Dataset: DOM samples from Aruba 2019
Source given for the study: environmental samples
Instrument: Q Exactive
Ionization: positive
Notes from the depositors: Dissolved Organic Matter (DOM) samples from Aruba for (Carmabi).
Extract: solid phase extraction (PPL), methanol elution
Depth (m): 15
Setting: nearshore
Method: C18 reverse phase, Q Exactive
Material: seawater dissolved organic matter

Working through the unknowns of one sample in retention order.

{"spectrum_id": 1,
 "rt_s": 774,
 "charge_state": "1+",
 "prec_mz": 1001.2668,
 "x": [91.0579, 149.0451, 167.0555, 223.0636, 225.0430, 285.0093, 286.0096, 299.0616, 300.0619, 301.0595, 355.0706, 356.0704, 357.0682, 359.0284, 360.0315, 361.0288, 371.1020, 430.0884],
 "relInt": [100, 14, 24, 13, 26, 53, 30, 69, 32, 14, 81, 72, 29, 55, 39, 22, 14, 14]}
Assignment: Likely siloxane background ion.

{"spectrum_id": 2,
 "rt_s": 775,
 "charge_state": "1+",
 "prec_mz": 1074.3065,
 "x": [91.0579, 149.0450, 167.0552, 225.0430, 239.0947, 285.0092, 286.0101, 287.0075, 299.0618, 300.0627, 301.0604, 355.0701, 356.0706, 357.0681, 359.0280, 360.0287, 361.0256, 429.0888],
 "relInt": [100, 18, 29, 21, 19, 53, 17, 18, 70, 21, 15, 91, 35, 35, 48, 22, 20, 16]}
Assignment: Likely siloxane background ion.

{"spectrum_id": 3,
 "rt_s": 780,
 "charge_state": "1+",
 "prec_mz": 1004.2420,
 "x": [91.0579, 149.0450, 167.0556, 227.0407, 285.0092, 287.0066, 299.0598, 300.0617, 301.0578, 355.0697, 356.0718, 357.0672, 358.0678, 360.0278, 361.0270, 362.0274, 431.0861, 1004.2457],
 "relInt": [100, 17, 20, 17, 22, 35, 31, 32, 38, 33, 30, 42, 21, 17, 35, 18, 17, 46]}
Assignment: Fragments with one fitting formula: 149.0450 C5H9O5+. No confident formula. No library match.

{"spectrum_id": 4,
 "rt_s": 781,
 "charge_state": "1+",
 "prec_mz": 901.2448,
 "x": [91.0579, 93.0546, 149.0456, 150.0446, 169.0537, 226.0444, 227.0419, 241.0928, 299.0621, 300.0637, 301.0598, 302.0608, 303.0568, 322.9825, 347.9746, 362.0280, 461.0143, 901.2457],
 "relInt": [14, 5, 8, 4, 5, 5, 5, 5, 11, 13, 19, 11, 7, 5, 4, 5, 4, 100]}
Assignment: Fragments with one fitting formula: 149.0456 C6H5N4O+, 93.0546 C3H9O3+. No confident formula. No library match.

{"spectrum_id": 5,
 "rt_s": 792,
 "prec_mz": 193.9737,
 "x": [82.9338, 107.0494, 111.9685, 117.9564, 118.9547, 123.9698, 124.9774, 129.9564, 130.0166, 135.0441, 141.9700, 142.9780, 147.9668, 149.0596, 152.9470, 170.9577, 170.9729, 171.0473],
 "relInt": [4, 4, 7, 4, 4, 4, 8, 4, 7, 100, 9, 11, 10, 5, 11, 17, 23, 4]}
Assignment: Likely inorganic or metal-containing ion.
